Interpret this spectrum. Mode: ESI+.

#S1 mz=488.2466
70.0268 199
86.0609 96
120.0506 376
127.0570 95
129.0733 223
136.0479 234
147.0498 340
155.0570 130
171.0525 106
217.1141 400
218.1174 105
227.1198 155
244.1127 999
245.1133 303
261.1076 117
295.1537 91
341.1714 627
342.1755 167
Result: No confident match or formula. Retention 2.0 min.

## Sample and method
Organism or sample type: Staphylococcus sp.
Mass spectrometer: impact HD
Preparation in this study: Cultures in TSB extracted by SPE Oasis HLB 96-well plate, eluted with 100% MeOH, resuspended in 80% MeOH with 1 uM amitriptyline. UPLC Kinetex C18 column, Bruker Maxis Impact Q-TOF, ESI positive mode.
Run details: medium: TSB; setting: human skin isolate; material: culture extract of skin isolate; extract: SPE HLB, 100% MeOH elution
Data set: Human Skin Microbiome Isolates
